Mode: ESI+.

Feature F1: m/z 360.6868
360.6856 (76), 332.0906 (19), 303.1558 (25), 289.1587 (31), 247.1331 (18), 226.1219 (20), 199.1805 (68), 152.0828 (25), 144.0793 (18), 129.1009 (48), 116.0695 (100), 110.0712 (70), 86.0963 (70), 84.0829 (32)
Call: Small ions: 116.0695 C5H10NO2+, 86.0963 C5H12N+. Often a marker: 86.0963 (leucine or isoleucine immonium); isomers are possible. Formula: undetermined. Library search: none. Retention time: 1.3 min.

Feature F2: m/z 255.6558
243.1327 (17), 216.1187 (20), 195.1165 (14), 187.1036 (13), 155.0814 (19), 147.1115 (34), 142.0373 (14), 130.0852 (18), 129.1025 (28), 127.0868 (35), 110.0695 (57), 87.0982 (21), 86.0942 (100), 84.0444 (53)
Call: Formula: undetermined. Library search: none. Retention time: 1.3 min.

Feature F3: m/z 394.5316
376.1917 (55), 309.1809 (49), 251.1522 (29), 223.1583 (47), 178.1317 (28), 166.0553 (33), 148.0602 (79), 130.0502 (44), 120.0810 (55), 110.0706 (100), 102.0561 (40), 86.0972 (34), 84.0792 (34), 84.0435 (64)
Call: Small ions: 120.0810 C8H10N+, 102.0561 C4H8NO2+, 86.0972 C5H12N+, 84.0792 C5H10N+. Often a marker: 120.0810 (phenylalanine immonium), 86.0972 (leucine or isoleucine immonium), 84.0792 (lysine or pipecolate immonium); isomers are possible. Formula: undetermined. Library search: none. Retention time: 1.3 min.

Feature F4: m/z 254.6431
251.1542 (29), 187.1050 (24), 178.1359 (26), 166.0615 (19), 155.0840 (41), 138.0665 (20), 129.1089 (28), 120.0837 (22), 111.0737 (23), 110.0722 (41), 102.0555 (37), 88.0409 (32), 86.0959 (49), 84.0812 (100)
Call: Formula: undetermined. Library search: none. Retention time: 1.3 min.

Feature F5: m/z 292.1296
292.1298 (27, C14H18N3O4+ precursor), 246.1248 (18, C13H16N3O2+), 205.0995 (79), 188.0716 (100, C11H10NO2+), 170.0609 (15, C11H8NO+), 159.0913 (24, C10H11N2+), 146.0596 (25, C9H8NO+), 144.0826 (21), 136.0759 (86, C8H10NO+), 130.0655 (17, C9H8N+), 119.0503 (15, C8H7O+), 118.0671 (17), 91.0541 (15, C7H7+), 86.0966 (13, C5H12N+)
Call: Likely NC(CO)C(=O)NC(Cc1c[nH]c2ccccc12)C(=O)O or a close isomer (C14H17N3O4, [M+H]+). Likely class: Carboxylic acids and derivatives. Confidence 0.72. Retention time: 1.3 min.
Ranked candidates for C14H17N3O4 [M+H]+: NC(CO)C(=O)NC(Cc1c[nH]c2ccccc12)C(=O)O, p=72%; NC(COC(=O)C(N)Cc1c[nH]c2ccccc12)C(=O)O, p=4%; something else, p=24%

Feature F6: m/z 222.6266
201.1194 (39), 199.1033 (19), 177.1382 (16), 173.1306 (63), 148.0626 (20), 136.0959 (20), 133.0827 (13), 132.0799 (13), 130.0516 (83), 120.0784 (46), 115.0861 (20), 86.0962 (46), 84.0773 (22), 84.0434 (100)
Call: Formula: undetermined. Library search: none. Retention time: 1.4 min.

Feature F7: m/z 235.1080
235.1095 (88, C12H15N2O3+ precursor), 217.0970 (7, C12H13N2O2+), 208.1102 (5), 207.1139 (86, C11H15N2O2+), 189.1029 (15, C11H13N2O+), 162.0928 (13), 160.0773 (8), 144.0815 (10, C10H10N+), 144.0531 (5), 132.0812 (6, C9H10N+), 120.0803 (100, C8H10N+), 114.0404 (5), 91.0511 (12, C2H7N2O2+), 86.0964 (16)
Call: [M+H]+ of C12H14N2O3; a weak lead is CYCLO(-PHE-SER), O=C1NC(Cc2ccccc2)C(=O)NC1CO or something close to it. Likely class: Carboxylic acids and derivatives. Confidence 0.59. Retention time: 1.4 min.
Ranked candidates: CYCLO(-PHE-SER), O=C1NC(Cc2ccccc2)C(=O)NC1CO as [M+H]+, p=59%; Ser-phe, NC(CO)C(=O)NC(Cc1ccccc1)C(=O)O as [M+H-H2O]+, p=6%; something else, p=35%

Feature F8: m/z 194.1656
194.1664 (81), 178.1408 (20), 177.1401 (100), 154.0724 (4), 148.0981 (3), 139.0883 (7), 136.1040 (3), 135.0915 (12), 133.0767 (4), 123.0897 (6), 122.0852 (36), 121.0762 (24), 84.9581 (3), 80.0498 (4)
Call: Ion formula C11H20N3+; adduct and structure open. A better scan would help confirm this. Retention time: 1.4 min.

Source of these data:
Source given for the study: Escherichia coli
Instrument: maXis 4G
Study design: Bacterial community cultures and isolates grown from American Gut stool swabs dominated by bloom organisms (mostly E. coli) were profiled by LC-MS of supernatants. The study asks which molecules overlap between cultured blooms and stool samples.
Extract: solid-phase extraction, methanol eluate
Medium: tryptic soy broth
Material: culture supernatant
Title: AMG Bloom Attack
